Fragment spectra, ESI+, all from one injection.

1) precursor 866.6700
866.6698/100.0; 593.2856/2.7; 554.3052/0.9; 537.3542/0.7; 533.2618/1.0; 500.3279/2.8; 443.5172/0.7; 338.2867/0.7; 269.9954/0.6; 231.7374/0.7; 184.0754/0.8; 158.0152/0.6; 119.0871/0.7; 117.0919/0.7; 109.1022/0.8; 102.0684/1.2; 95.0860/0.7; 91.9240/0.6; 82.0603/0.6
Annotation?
Composition C48H93NNaO10+; not identified further. This ion alone may not settle the call. RT = 5.9 min

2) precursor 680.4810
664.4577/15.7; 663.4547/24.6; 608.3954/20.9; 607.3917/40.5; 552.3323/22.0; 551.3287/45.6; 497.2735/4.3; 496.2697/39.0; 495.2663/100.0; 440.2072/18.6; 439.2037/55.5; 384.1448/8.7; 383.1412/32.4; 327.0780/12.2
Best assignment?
[M+NH4]+ of C42H63O4P, probably Tris(2,4-di-tert-butylphenyl)phosphate, CC(C)(C)c1ccc(OP(=O)(Oc2ccc(C(C)(C)C)cc2C(C)(C)C)Oc2ccc(C(C)(C)C)cc2C(C)(C)C)c(C(C)(C)C)c1. Estimated probability 0.86. RT = 5.9 min.
Ranked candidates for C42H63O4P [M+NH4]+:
  0.86 Tris(2,4-di-tert-butylphenyl)phosphate, CC(C)(C)c1ccc(OP(=O)(Oc2ccc(C(C)(C)C)cc2C(C)(C)C)Oc2ccc(C(C)(C)C)cc2C(C)(C)C)c(C(C)(C)C)c1
  0.14 other
Peaks:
  327.0780 C18H16O4P+
  383.1412 C22H24O4P+
  439.2037 C26H32O4P+
  495.2663 C30H40O4P+
  551.3287 C34H48O4P+
  607.3917 C38H56O4P+
  663.4547 C42H64O4P+

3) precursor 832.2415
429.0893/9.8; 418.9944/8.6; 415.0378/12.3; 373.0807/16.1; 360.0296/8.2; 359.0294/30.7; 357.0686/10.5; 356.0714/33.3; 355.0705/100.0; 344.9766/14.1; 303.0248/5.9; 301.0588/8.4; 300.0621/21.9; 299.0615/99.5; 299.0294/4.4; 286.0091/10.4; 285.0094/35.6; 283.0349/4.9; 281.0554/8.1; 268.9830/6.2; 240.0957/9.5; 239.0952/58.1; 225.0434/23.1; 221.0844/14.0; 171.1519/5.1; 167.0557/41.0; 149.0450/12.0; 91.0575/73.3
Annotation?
Likely siloxane background ion. Estimated probability 0.95. RT = 5.9 min

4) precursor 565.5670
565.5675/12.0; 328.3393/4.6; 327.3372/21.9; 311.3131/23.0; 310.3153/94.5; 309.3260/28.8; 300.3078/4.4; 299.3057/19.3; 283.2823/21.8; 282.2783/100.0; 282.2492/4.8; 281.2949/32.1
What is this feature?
[M+H]+ of C36H72N2O2; probably N-[2-(hexadecanoylamino)ethyl]octadecanamide, CCCCCCCCCCCCCCCCCC(=O)NCCNC(=O)CCCCCCCCCCCCCCC or a near isomer. Estimated probability 0.73. RT = 5.9 min.
Ranked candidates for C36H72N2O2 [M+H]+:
  0.73 N-[2-(hexadecanoylamino)ethyl]octadecanamide, CCCCCCCCCCCCCCCCCC(=O)NCCNC(=O)CCCCCCCCCCCCCCC
  0.27 other
Peaks:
  281.2949 C18H37N2+
  282.2783 C18H36NO+
  299.3057 C18H39N2O+
  309.3260 C20H41N2+
  327.3372 C20H43N2O+
  565.5675 C36H73N2O2+ (precursor)

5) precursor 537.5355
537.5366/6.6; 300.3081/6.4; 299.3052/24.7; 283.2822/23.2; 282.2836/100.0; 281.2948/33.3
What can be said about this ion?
Composition C34H69N2O2+; not identified further. A better scan would help confirm this. Some main peaks are unassigned, so the spectrum may be mixed. RT = 6.0 min

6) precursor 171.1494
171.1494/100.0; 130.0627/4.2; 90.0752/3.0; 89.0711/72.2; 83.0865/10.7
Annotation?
Likely formula C9H18N2O ([M+H]+, ion C9H19N2O+). Estimated probability 0.87. RT = 6.0 min.
Ranked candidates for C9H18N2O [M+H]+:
  0.12 3-Cyclohexyl-1,1-dimethylurea, CN(C)C(=O)NC1CCCCC1
  0.05 1-Cyclohexyl-3-ethylurea, CCNC(=O)NC1CCCCC1
  0.83 other
Peaks:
  83.0865 C6H11+
  89.0711 C3H9N2O+
  171.1494 C9H19N2O+ (precursor)

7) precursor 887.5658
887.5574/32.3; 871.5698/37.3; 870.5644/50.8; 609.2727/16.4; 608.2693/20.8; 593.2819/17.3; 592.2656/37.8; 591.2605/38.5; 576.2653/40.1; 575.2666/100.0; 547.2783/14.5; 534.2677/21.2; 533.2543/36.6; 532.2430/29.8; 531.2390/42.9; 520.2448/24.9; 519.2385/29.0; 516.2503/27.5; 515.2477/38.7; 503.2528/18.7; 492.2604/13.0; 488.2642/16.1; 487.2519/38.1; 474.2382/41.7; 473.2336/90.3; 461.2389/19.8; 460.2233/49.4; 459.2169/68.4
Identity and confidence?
Best ion formula, uncertain: C55H75N4O6+. Estimated probability 0.68. RT = 6.0 min.
Peaks:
  460.2233 C27H30N3O4+
  461.2389 C23H33N4O6+
  487.2519 C32H31N4O+
  492.2604 C29H36N2O5+•
  503.2528 C30H35N2O5+
  515.2477 C35H33NO3+•
  516.2503 C30H34N3O5+
  519.2385 C32H31N4O3+
  520.2448 C29H34N3O6+
  531.2390 C33H31N4O3+
  532.2430 C30H34N3O6+
  533.2543 C33H33N4O3+
  547.2783 C32H39N2O6+
  575.2666 C35H35N4O4+
  576.2653 C36H36N2O5+•
  591.2605 C35H35N4O5+
  592.2656 C35H36N4O5+•
  609.2727 C35H37N4O6+
  870.5644 C55H74N4O5+•

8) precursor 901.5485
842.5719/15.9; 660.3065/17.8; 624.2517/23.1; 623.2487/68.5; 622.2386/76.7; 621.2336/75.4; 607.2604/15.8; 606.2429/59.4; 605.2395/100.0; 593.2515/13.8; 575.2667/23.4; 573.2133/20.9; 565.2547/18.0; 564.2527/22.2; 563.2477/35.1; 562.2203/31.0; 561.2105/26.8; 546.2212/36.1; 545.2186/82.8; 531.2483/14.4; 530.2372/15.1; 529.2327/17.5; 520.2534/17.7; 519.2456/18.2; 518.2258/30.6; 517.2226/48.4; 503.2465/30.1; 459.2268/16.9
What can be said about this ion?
Best ion formula, uncertain: C55H73N4O7+. Estimated probability 0.59. RT = 6.0 min.
Ranked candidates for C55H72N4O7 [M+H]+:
  0.19 C=Cc1c(C)c2cc3nc(c4c5[nH]c(cc6nc(cc1[nH]2)C(C=O)=C6CC)c(C)c5C(=O)C4(O)C(=O)OC)C(CCC(=O)OCC=C(C)CCCC(C)CCCC(C)CCCC(C)C)C3C
  0.04 C=CC1=C(C)C2=NC1=CC1=NC(=C(CC)C1=CO)C=c1[nH]c3c(c1C)C(=O)C(O)(C(=O)OC)C=3C1=NC(=C2)C(C)C1CCC(=O)OCC=C(C)CCCC(C)CCCC(C)CCCC(C)C
  0.77 other
Peaks:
  503.2465 C32H31N4O2+
  518.2258 C29H32N3O6+
  520.2534 C37H32N2O+•
  529.2327 C31H33N2O6+
  531.2483 C31H35N2O6+
  545.2186 C33H29N4O4+
  561.2105 C33H29N4O5+
  562.2203 C35H32NO6+
  563.2477 C30H35N4O7+
  564.2527 C34H34N3O5+
  565.2547 C34H35N3O5+•
  573.2133 C34H29N4O5+
  575.2667 C35H35N4O4+
  593.2515 C37H37O7+
  605.2395 C35H33N4O6+
  607.2604 C37H37NO7+•
  621.2336 C35H33N4O7+
  623.2487 C35H35N4O7+
  660.3065 C40H42N3O6+

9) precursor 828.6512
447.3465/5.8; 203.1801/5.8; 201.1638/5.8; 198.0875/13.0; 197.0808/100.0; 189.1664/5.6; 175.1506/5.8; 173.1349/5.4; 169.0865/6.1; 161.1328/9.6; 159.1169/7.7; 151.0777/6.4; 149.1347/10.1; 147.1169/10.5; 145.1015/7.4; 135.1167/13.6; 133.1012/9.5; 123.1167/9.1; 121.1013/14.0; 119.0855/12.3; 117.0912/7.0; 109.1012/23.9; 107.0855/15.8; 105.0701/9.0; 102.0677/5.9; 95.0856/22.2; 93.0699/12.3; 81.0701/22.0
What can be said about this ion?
Best ion formula, uncertain: C54H86NO5+. Estimated probability 0.74. RT = 6.0 min.
Peaks:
  81.0701 C6H9+
  93.0699 C7H9+
  95.0856 C7H11+
  105.0701 C8H9+
  107.0855 C8H11+
  109.1012 C8H13+
  117.0912 C6H13O2+
  119.0855 C9H11+
  121.1013 C9H13+
  123.1167 C9H15+
  133.1012 C10H13+
  135.1167 C10H15+
  145.1015 C11H13+
  147.1169 C11H15+
  159.1169 C12H15+
  161.1328 C12H17+
  169.0865 C9H13O3+
  197.0808 C10H13O4+
  201.1638 C15H21+
  203.1801 C15H23+
  447.3465 C28H47O4+

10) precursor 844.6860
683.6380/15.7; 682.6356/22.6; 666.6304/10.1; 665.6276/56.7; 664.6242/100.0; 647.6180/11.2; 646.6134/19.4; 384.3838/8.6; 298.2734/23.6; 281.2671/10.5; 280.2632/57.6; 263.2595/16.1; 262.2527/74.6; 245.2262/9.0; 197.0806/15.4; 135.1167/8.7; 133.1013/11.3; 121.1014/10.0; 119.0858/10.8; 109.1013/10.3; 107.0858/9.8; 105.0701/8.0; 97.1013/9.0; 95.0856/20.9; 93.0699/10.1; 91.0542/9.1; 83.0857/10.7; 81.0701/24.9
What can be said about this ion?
Tentatively the lipid HexCer 42:1;O4 (C48H93NO10, [M+H]+). Estimated probability 0.61. RT = 6.0 min.
Peaks:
  81.0701 C6H9+
  83.0857 C6H11+
  91.0542 C7H7+
  93.0699 C7H9+
  95.0856 C7H11+
  97.1013 C7H13+
  105.0701 C8H9+
  107.0858 C8H11+
  109.1013 C8H13+
  119.0858 C9H11+
  121.1014 C9H13+
  133.1013 C10H13+
  135.1167 C10H15+
  197.0806 C10H13O4+
  245.2262 C18H29+
  262.2527 C18H32N+
  280.2632 C18H34NO+
  298.2734 C18H36NO2+
  384.3838 C24H50NO2+
  646.6134 C42H80NO3+
  664.6242 C42H82NO4+
  665.6276 C46H81O2+
  682.6356 C42H84NO5+
  683.6380 C46H83O3+

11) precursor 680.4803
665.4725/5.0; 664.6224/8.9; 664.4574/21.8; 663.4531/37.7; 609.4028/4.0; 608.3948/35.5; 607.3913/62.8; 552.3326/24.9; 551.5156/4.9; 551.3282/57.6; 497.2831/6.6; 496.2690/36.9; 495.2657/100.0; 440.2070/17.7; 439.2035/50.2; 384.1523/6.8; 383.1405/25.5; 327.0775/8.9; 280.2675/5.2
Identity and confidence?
[M+NH4]+ of C42H63O4P, probably Tris(2,4-di-tert-butylphenyl)phosphate, CC(C)(C)c1ccc(OP(=O)(Oc2ccc(C(C)(C)C)cc2C(C)(C)C)Oc2ccc(C(C)(C)C)cc2C(C)(C)C)c(C(C)(C)C)c1. Estimated probability 0.85. RT = 6.0 min.
Ranked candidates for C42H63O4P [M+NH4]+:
  0.85 Tris(2,4-di-tert-butylphenyl)phosphate, CC(C)(C)c1ccc(OP(=O)(Oc2ccc(C(C)(C)C)cc2C(C)(C)C)Oc2ccc(C(C)(C)C)cc2C(C)(C)C)c(C(C)(C)C)c1
  0.15 other
Peaks:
  327.0775 C18H16O4P+
  383.1405 C22H24O4P+
  439.2035 C26H32O4P+
  495.2657 C30H40O4P+
  497.2831 C30H42O4P+
  551.3282 C34H48O4P+
  551.5156 C39H67O+
  607.3913 C38H56O4P+
  663.4531 C42H64O4P+

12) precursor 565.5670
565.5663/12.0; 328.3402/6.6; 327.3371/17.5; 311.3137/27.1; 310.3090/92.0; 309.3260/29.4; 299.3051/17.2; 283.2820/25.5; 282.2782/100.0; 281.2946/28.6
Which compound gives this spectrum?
[M+H]+ of C36H72N2O2; probably N-[2-(hexadecanoylamino)ethyl]octadecanamide, CCCCCCCCCCCCCCCCCC(=O)NCCNC(=O)CCCCCCCCCCCCCCC or a near isomer. Estimated probability 0.73. RT = 6.0 min.
Ranked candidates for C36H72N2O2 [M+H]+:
  0.73 N-[2-(hexadecanoylamino)ethyl]octadecanamide, CCCCCCCCCCCCCCCCCC(=O)NCCNC(=O)CCCCCCCCCCCCCCC
  0.27 other
Peaks:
  281.2946 C18H37N2+
  282.2782 C18H36NO+
  299.3051 C18H39N2O+
  309.3260 C20H41N2+
  310.3090 C20H40NO+
  327.3371 C20H43N2O+
  565.5663 C36H73N2O2+ (precursor)

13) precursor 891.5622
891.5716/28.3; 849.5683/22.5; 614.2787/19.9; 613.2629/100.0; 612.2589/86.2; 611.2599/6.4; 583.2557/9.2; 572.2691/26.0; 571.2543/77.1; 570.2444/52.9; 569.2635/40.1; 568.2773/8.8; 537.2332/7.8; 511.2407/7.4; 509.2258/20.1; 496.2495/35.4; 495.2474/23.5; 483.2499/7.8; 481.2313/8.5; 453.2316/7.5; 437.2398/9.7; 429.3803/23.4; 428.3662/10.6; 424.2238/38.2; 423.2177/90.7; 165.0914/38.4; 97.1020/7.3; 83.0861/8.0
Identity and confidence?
Unknown. RT = 6.0 min

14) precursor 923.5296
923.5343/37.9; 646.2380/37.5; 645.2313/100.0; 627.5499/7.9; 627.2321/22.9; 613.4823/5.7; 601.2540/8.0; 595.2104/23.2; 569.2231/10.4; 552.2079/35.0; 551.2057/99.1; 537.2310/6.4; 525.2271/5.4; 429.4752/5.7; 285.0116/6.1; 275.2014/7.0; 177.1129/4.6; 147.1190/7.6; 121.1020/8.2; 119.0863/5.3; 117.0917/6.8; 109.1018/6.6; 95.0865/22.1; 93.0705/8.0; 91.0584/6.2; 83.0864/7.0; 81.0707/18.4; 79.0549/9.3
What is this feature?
Best ion formula, uncertain: C55H72N4NaO7+. This ion alone may not settle the call. Estimated probability 0.72. RT = 6.0 min.
Peaks:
  79.0549 C6H7+
  81.0707 C6H9+
  83.0864 C6H11+
  93.0705 C7H9+
  95.0865 C7H11+
  109.1018 C8H13+
  117.0917 C6H13O2+
  119.0863 C9H11+
  121.1020 C9H13+
  275.2014 C18H27O2+
  285.0116 C11H6N2NaO6+
  569.2231 C31H34N2NaO7+
  595.2104 C37H32NaO6+
  601.2540 C37H38NaO6+
  627.2321 C38H36NaO7+
  646.2380 C35H35N4NaO7+•
  923.5343 C55H72N4NaO7+ (precursor)

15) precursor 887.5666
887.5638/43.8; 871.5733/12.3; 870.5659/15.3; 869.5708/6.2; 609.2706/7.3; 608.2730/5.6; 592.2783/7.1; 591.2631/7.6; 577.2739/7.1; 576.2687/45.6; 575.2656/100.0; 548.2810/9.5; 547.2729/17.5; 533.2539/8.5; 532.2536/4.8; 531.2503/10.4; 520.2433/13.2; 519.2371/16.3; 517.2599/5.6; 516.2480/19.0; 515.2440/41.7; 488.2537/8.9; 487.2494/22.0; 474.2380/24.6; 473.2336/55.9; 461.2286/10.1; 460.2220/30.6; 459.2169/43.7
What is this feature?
Best ion formula, uncertain: C55H75N4O6+. Estimated probability 0.68. RT = 6.1 min.
Peaks:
  460.2220 C27H30N3O4+
  461.2286 C36H29+
  520.2433 C29H34N3O6+
  533.2539 C33H33N4O3+
  547.2729 C34H35N4O3+
  548.2810 C36H38NO4+
  575.2656 C35H35N4O4+
  591.2631 C35H35N4O5+
  592.2783 C36H38N3O5+
  608.2730 C36H38N3O6+
  609.2706 C35H37N4O6+
  870.5659 C55H74N4O5+•
  887.5638 C55H75N4O6+ (precursor)

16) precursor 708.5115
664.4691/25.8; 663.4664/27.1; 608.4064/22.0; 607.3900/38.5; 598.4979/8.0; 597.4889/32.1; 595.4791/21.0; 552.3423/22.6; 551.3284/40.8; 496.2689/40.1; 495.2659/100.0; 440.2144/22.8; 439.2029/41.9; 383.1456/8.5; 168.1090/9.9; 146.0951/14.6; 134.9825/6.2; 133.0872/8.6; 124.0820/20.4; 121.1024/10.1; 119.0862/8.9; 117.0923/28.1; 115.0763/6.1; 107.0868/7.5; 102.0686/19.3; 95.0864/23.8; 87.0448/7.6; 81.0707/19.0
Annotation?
No confident match or formula. RT = 6.1 min

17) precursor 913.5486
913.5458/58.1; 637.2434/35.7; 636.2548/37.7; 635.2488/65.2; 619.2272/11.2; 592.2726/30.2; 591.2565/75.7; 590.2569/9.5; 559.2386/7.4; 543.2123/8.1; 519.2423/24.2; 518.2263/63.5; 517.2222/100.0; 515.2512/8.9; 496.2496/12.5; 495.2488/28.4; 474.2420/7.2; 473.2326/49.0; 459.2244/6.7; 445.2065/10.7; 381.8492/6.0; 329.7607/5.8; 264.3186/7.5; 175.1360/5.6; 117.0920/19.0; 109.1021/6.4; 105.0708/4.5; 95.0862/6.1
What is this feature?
Not annotated. RT = 6.1 min

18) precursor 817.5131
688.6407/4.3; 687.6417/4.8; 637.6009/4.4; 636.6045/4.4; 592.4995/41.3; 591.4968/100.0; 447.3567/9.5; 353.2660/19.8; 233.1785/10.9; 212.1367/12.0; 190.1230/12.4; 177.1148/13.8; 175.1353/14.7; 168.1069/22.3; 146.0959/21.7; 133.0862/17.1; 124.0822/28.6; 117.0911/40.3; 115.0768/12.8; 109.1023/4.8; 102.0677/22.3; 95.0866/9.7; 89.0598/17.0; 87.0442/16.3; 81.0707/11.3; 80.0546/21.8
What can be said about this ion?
Probably SQDG 32:0, C41H78O12S, as [M+Na]+. This ion alone may not settle the call. Estimated probability 0.78. RT = 6.1 min.
Peaks:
  81.0707 C6H9+
  87.0442 C4H7O2+
  117.0911 C6H13O2+
  353.2660 C19H38NaO4+

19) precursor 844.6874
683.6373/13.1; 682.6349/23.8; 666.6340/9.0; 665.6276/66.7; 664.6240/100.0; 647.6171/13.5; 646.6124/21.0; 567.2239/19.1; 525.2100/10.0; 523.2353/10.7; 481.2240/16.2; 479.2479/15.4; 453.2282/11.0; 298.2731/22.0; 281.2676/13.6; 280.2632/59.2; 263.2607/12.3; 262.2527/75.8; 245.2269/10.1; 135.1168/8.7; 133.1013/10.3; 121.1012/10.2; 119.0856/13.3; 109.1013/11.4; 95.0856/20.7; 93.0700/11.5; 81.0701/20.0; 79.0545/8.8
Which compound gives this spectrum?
Tentatively the lipid HexCer 42:1;O4 (C48H93NO10, [M+H]+). Estimated probability 0.60. RT = 6.1 min.
Peaks:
  79.0545 C6H7+
  81.0701 C6H9+
  93.0700 C7H9+
  95.0856 C7H11+
  109.1013 C8H13+
  119.0856 C9H11+
  121.1012 C9H13+
  133.1013 C10H13+
  135.1168 C10H15+
  245.2269 C18H29+
  262.2527 C18H32N+
  280.2632 C18H34NO+
  298.2731 C18H36NO2+
  646.6124 C42H80NO3+
  664.6240 C42H82NO4+
  682.6349 C42H84NO5+
  683.6373 C46H83O3+

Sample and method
Organism or sample type: Zea mays with Bacillus subtilis
Acquired on: Q-Exactive
Preparation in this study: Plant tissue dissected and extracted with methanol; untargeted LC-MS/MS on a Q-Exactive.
Material: corn plant tissue
Extract: methanol
Treatment: Bacillus subtilis inoculation
Dataset: Corn-Bacillus Interaction V
